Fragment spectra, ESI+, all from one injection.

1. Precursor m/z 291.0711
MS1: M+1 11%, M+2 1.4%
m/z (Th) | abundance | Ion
159.0285 | 100 | C5H4N4NaO+
291.0712 | 14 | C10H12N4NaO5+ (precursor)
Result: [M+Na]+ of C10H12N4O5, probably Inosine, O=c1nc[nH]c2c1ncn2C1OC(CO)C(O)C1O. Class: Purine nucleosides. This ion alone may not settle the call. (p = 0.85). RT = 0.9 min Collision energy 25.

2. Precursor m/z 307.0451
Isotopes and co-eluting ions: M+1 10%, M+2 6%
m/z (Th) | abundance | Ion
130.0853 | 2 | 
159.9956 | 3 | 
175.0026 | 76 | C5H4KN4O+
307.0448 | 100 | C10H12KN4O5+ (precursor)
Result: [M+K]+ of C10H12N4O5, probably Inosine, O=c1nc[nH]c2c1ncn2C1OC(CO)C(O)C1O. Class: Purine nucleosides. This ion alone may not settle the call. (p = 0.84). RT = 0.9 min Collision energy 25.

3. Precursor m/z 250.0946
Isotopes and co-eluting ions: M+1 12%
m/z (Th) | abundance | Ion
136.0625 | 100 | C5H6N5+
232.0841 | 3 | 
250.0946 | 36 | C10H12N5O3+ (precursor)
Result: Best ion formula, uncertain: C10H12N5O3+. (p = 0.64). RT = 0.9 min Collision energy 25.

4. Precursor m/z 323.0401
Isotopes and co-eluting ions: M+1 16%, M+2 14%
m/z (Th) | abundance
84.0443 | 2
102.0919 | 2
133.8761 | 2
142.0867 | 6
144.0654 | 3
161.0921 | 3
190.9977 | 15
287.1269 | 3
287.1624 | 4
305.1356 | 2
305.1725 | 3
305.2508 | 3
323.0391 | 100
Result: Neutral losses: C5H8O4 to 190.9977. By mass alone: 102.0919 C5H12NO+. Formula: undetermined. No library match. RT = 1.0 min Collision energy 25.

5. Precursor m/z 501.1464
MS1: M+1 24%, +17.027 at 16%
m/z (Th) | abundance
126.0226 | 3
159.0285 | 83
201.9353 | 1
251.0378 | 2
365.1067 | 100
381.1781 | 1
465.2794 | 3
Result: Candidate ion formulas, none certain: C23H25N4O7S+ 0.15. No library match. RT = 1.0 min Collision energy 25.

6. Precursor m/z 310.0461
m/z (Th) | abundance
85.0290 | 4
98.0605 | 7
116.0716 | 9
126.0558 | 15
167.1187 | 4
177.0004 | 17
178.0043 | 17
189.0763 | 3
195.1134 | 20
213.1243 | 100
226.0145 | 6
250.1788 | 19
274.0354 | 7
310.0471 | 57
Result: Neutral losses: C5H8O4 to 178.0043. By mass alone: 126.0558 C6H8NO2+, 116.0716 C5H10NO2+, 98.0605 C5H8NO+. Formula: undetermined. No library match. RT = 1.0 min Collision energy 25.

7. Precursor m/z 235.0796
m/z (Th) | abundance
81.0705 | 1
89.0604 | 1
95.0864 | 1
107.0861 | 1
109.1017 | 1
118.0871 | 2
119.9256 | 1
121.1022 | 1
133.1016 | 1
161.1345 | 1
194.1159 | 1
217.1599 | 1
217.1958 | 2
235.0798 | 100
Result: By mass alone: 121.1022 C9H13+, 109.1017 C8H13+, 107.0861 C8H11+, 95.0864 C7H11+, 89.0604 C4H9O2+, 81.0705 C6H9+. Possible markers: 89.0604 (polyethylene glycol unit). Formula: undetermined. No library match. RT = 1.0 min Collision energy 25.

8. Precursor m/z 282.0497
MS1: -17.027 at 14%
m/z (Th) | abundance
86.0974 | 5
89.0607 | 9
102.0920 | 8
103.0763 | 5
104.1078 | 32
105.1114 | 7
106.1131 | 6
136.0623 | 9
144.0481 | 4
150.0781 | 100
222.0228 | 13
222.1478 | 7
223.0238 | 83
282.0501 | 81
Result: By mass alone: 103.0763 C5H11O2+, 102.0920 C5H12NO+, 89.0607 C4H9O2+. Formula: undetermined. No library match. RT = 1.0 min Collision energy 25.

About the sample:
Organism or sample type: Mus musculus
Acquired on: Thermo Q Exactive Plus Orbitrap
This injection: treatment: high-fat diet; material: liver; genotype: wild type; method: positive mode, reversed phase C18; time: 16 weeks; chromatography: Reversed phase; ACQUITY UPLC CSH C18 (100 x 2.1mm,1.7um)
Data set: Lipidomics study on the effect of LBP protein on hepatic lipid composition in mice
